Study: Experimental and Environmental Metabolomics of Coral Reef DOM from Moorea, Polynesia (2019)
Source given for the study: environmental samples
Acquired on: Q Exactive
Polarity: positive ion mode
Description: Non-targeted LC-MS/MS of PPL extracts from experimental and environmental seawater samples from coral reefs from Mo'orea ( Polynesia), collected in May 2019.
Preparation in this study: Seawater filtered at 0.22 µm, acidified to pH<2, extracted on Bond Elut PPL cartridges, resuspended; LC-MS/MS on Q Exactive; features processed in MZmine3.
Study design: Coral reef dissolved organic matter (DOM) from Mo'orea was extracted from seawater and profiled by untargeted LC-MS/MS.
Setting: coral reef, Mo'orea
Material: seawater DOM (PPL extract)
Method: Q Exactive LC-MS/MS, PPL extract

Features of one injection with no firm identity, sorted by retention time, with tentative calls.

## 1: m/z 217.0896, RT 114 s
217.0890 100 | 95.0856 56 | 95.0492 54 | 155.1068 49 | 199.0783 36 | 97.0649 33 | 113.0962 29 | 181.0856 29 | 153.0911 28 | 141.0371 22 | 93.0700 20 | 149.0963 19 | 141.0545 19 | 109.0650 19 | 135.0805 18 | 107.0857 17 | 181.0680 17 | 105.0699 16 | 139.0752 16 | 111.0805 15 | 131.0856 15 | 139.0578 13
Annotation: Precursor loses H2O to 199.0783, 2 H2O to 181.0680. Candidate ion formulas, none certain: C10H17O3S+ (score 0.83, explains 100%). Assuming C10H17O3S+: fragment formulas: 199.0783 C10H15O2S+, 181.0856 C10H13O3+, 181.0680 C10H13OS+, 155.1068 C9H15O2+, 153.0911 C9H13O2+, 141.0545 C7H9O3+, 141.0371 C7H9OS+, 139.0752 C8H11O2+, 139.0578 C8H11S+, 131.0856 C10H11+, 113.0962 C7H13O+, 111.0805 C7H11O+, 109.0650 C7H9O+, 107.0857 C8H11+, 105.0699 C8H9+, 97.0649 C6H9O+, 95.0856 C7H11+, 95.0492 C6H7O+, 93.0700 C7H9+.

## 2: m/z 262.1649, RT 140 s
181.0860 100 (C10H13O3+ loss of C2H11NO2) | 227.0919 97 | 199.0965 81 (C10H15O4+ loss of C2H9NO) | 209.0813 69 | 209.1170 49 (C12H17O3+ loss of 2 H2O + NH3) | 99.0441 40 (C5H7O2+ loss of C7H17NO3) | 163.0755 35 (C10H11O2+ loss of C2H13NO3) | 139.0754 35 (C8H11O2+ loss of C4H13NO3) | 167.0703 34 (C9H11O3+ loss of C3H13NO2) | 245.1033 33 | 227.1265 31 | 149.0961 30 | 191.1066 29 (C12H15O2+ loss of H9NO3) | 151.0755 28 (C9H11O2+ loss of C3H13NO3) | 95.0491 28 (C6H7O+ loss of C6H17NO4) | 109.0649 27 (C7H9O+ loss of C5H15NO4) | 217.0892 25 | 97.0648 23 (C6H9O+ loss of C6H15NO4) | 165.0913 23 | 113.0598 23 (C6H9O2+ loss of C6H15NO3) | 191.0703 23 | 135.0804 21
Annotation: Likely formula C12H20O5 ([M+NH4]+, ion C12H24NO5+). A better scan would help confirm this.

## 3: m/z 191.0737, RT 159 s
173.0632 100 (C8H13O2S+ loss of H2O) | 191.0727 18 (precursor) | 145.0682 14 (C7H13OS+ loss of CH2O2) | 123.0805 7 | 155.0526 5 (C8H11OS+ loss of 2 H2O) | 95.0856 5 (C7H11+ loss of CH4O3S) | 149.0962 5 | 93.0700 3 | 145.1010 3 | 173.0962 3 | 113.0420 3 | 174.0844 3 | 109.0649 3 | 131.0854 3 | 81.0701 3 | 128.0788 2 | 121.0647 2
Annotation: Likely formula C8H14O3S ([M+H]+, ion C8H15O3S+).

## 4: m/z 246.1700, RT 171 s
211.0968 100 | 193.0861 59 | 151.0755 55 (C9H11O2+ loss of C3H13NO2) | 165.0912 53 | 183.1017 46 (C10H15O3+ loss of C2H9NO) | 229.1075 38 | 99.0441 26 (C5H7O2+ loss of C7H17NO2) | 125.0598 26 (C7H9O2+ loss of C5H15NO2) | 193.1224 24 (C12H17O2+ loss of 2 H2O + NH3) | 109.0649 21 (C7H9O+ loss of C5H15NO3) | 211.1309 19 | 123.0805 18 | 175.1118 17 (C12H15O+ loss of H9NO3) | 113.0597 17 (C6H9O2+ loss of C6H15NO2) | 169.0862 16 (C9H13O3+ loss of C3H11NO) | 153.0548 14 | 147.0806 12 (C10H11O+ loss of C2H13NO3) | 133.0648 11 (C9H9O+ loss of C3H15NO3) | 95.0857 10 (C7H11+ loss of C5H13NO4) | 95.0492 10 (C6H7O+ loss of C6H17NO3) | 119.0857 9 (C9H11+ loss of C3H13NO4) | 105.0699 8 (C8H9+ loss of C4H15NO4)
Annotation: Likely formula C12H20O4 ([M+NH4]+, ion C12H24NO4+).

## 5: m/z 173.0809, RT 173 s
155.1067 100 | 127.0754 88 (C7H11O2+ loss of CH2O2) | 97.0649 78 (C6H9O+ loss of C2H4O3) | 109.0649 48 (C7H9O+ loss of CH2O2 + H2O) | 99.0441 42 (C5H7O2+ loss of C3H6O2) | 85.0649 36 (C5H9O+ loss of C3H4O3) | 95.0856 33 (C7H11+ loss of CH2O4) | 81.0701 26 (C6H9+ loss of C2H4O4) | 137.0598 22 (C8H9O2+ loss of 2 H2O) | 137.0961 18 | 155.0707 17 (C8H11O3+ loss of H2O) | 93.0700 16 (C7H9+ loss of CH4O4) | 95.0492 13 (C6H7O+ loss of C2H6O3) | 173.0810 12 (precursor) | 109.1012 11 | 79.0544 8 (C6H7+ loss of C2H6O4) | 107.0856 5 | 113.0962 4 | 119.0855 3 | 125.0962 3 | 111.0805 3 | 91.0542 2
Annotation: The ion is C8H13O4+.

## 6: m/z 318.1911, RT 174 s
130.1591 100 | 283.1180 65 | 265.1074 53 | 265.1433 42 (C15H21O4+ loss of 2 H2O + NH3) | 247.1331 32 (C15H19O3+ loss of H9NO3) | 99.0441 28 (C5H7O2+) | 237.1123 28 (C13H17O4+ loss of C2H11NO2) | 247.0968 24 | 219.1020 19 (C13H15O3+ loss of C2H13NO3) | 95.0492 19 (C6H7O+) | 125.0599 18 (C7H9O2+ loss of C8H19NO4) | 283.1538 17 (C15H23O5+ loss of H2O + NH3) | 109.0648 17 (C7H9O+) | 301.1274 16 | 165.0909 14 | 149.0961 13 | 135.0807 13 | 139.0755 13 (C8H11O2+ loss of C7H17NO4) | 223.0972 12 (C12H15O4+ loss of C3H13NO2) | 153.0911 12 (C9H13O2+ loss of C6H15NO4) | 283.0820 12 | 177.0912 12
Annotation: Ion formula probably C15H28NO6+.

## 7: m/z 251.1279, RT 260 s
233.1535 100 | 215.1430 54 | 173.1324 39 (C13H17+ loss of CH2O4) | 133.1011 38 | 157.1012 33 (C12H13+ loss of C2H6O4) | 145.1011 29 | 93.0699 28 (C7H9+ loss of C7H10O4) | 191.1429 25 | 175.1117 24 (C12H15O+ loss of C2H4O3) | 197.1324 19 | 107.0855 19 (C8H11+ loss of C6H8O4) | 171.1168 17 (C13H15+ loss of CH4O4) | 131.0855 16 (C10H11+ loss of C4H8O4) | 135.0803 15 | 105.0698 14 (C8H9+ loss of C6H10O4) | 95.0855 13 (C7H11+ loss of C7H8O4) | 187.1480 12 | 189.1273 11 (C13H17O+ loss of CH2O3) | 109.0648 10 (C7H9O+ loss of C7H10O3) | 119.0855 10 (C9H11+ loss of C5H8O4) | 99.0440 10 (C5H7O2+ loss of C9H12O2) | 123.0803 10
Annotation: The ion is C14H19O4+. A better scan would help confirm this.

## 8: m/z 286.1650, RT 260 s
233.1537 100 | 251.1278 98 (C14H19O4+ loss of H2O + NH3) | 233.1173 71 (C14H17O3+ loss of 2 H2O + NH3) | 153.0911 36 (C9H13O2+ loss of C5H11NO3) | 99.0441 35 (C5H7O2+ loss of C9H17NO3) | 205.1224 32 (C13H17O2+ loss of CH7NO3) | 215.1072 32 (C14H15O2+ loss of H9NO3) | 269.1384 32 (C14H21O5+ loss of NH3) | 135.0804 32 | 251.1641 29 | 215.1427 28 | 187.1118 27 (C13H15O+ loss of CH9NO4) | 173.0963 18 (C12H13O+ loss of C2H11NO4) | 173.1325 17 (C13H17+ loss of CH7NO5) | 145.1012 16 | 191.1067 13 (C12H15O2+ loss of C2H9NO3) | 157.1012 12 (C12H13+ loss of C2H11NO5) | 133.1012 12 | 191.1430 12 (C13H19O+ loss of CH5NO4) | 175.1117 10 (C12H15O+ loss of C2H9NO4) | 223.1329 8 (C13H19O3+ loss of CH5NO2) | 107.0855 8 (C8H11+ loss of C6H13NO5)
Annotation: Likely formula C14H20O5 ([M+NH4]+, ion C14H24NO5+).

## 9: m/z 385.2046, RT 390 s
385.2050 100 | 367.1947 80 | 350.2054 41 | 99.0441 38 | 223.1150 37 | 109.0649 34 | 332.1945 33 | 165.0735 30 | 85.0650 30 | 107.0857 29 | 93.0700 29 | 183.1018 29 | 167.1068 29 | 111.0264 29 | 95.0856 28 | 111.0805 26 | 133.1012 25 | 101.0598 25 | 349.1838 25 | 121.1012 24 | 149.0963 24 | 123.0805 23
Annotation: Precursor loses H2O to 367.1947, 2 H2O to 349.1838. By mass alone: 111.0805 C7H11O+, 109.0649 C7H9O+, 107.0857 C8H11+, 101.0598 C5H9O2+, 99.0441 C5H7O2+, 95.0856 C7H11+, 93.0700 C7H9+, 85.0650 C5H9O+.

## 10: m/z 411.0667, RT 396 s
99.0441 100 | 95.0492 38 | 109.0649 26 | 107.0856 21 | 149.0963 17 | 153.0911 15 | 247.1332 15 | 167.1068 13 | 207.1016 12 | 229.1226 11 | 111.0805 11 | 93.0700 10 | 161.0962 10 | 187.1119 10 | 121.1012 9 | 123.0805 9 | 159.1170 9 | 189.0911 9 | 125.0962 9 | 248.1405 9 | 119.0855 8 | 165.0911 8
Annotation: By mass alone: 159.1170 C12H15+, 153.0911 C9H13O2+, 119.0855 C9H11+, 111.0805 C7H11O+, 109.0649 C7H9O+, 107.0856 C8H11+, 99.0441 C5H7O2+, 95.0492 C6H7O+, 93.0700 C7H9+. Candidate ion formulas, none certain: C16H20BrN4O4+ (score 0.41, explains 100%); C19H20ClO6S+ (score 0.21, explains 100%).

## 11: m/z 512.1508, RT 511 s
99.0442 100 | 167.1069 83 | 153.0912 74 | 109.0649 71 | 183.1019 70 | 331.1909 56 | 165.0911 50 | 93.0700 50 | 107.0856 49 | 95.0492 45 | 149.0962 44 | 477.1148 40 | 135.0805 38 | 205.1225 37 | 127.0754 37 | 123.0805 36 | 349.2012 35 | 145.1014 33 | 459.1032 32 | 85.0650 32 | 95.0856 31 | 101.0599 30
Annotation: Precursor loses H2O + NH3 to 477.1148. By mass alone: 153.0912 C9H13O2+, 127.0754 C7H11O2+, 109.0649 C7H9O+, 107.0856 C8H11+, 101.0599 C5H9O2+, 99.0442 C5H7O2+, 95.0856 C7H11+, 95.0492 C6H7O+, 93.0700 C7H9+, 85.0650 C5H9O+. Candidate ion formulas, none certain: C17H32NNaO13P+ (score 0.08, explains 100%).

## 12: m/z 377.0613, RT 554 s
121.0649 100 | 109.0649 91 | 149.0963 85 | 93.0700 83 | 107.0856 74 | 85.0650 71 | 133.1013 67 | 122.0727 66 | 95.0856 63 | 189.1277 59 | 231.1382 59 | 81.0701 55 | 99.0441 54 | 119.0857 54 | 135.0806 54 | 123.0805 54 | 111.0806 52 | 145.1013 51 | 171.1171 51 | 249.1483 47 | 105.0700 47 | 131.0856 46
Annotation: By mass alone: 171.1171 C13H15+, 131.0856 C10H11+, 121.0649 C8H9O+, 119.0857 C9H11+, 111.0806 C7H11O+, 109.0649 C7H9O+, 107.0856 C8H11+, 105.0700 C8H9+, 99.0441 C5H7O2+, 95.0856 C7H11+, 93.0700 C7H9+, 85.0650 C5H9O+, 81.0701 C6H9+. Candidate ion formulas, none certain: C16H18BrN4O2+ (score 0.29, explains 91%); C19H18ClO4S+ (score 0.13, explains 91%).

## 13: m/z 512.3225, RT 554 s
99.0441 100 (C5H7O2+) | 167.1068 100 | 183.1017 90 (C10H15O3+) | 109.0649 85 (C7H9O+) | 149.0962 68 | 123.0805 65 | 165.0910 65 | 107.0856 64 (C8H11+) | 153.0911 64 (C9H13O2+) | 95.0492 56 (C6H7O+) | 477.1139 56 | 93.0700 53 (C7H9+) | 85.0649 52 (C5H9O+) | 135.0806 50 | 121.1012 48 | 133.1012 47 | 125.0962 47 | 349.2012 46 (C20H29O5+ loss of C7H17NO3) | 95.0855 45 (C7H11+) | 111.0806 44 (C7H11O+) | 205.1224 42 (C13H17O2+) | 119.0856 40 (C9H11+)
Annotation: Likely formula C27H42O8 ([M+NH4]+, ion C27H46NO8+).

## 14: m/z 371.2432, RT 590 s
157.0862 100 (C8H13O3+) | 268.2638 90 | 139.0755 79 (C8H11O2+) | 111.0805 45 (C7H11O+) | 97.0650 45 (C6H9O+) | 95.0857 38 (C7H11+) | 353.2358 34 | 161.1326 27 (C12H17+) | 85.0650 27 (C5H9O+) | 127.0754 26 (C7H11O2+) | 93.0700 24 (C7H9+) | 99.0442 23 (C5H7O2+) | 81.0701 23 (C6H9+) | 107.0856 19 (C8H11+) | 133.1012 19 | 315.1598 19 | 149.0600 19 (C9H9O2+) | 109.0650 18 (C7H9O+) | 121.1014 18 | 119.0856 18 (C9H11+) | 179.1433 17 (C12H19O+ loss of C8H16O5) | 109.1015 16 (C8H13+)
Annotation: Likely formula C20H34O6 ([M+H]+, ion C20H35O6+).

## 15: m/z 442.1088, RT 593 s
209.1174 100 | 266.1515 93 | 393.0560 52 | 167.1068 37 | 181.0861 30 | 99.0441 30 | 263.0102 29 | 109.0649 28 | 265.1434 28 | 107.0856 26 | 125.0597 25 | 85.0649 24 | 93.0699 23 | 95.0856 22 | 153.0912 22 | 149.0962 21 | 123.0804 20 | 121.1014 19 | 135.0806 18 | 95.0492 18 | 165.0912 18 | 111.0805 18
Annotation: By mass alone: 153.0912 C9H13O2+, 125.0597 C7H9O2+, 111.0805 C7H11O+, 109.0649 C7H9O+, 107.0856 C8H11+, 99.0441 C5H7O2+, 95.0856 C7H11+, 95.0492 C6H7O+, 93.0699 C7H9+, 85.0649 C5H9O+. Candidate ion formulas, none certain: C20H25ClNO6S+ (score 0.16, explains 100%).
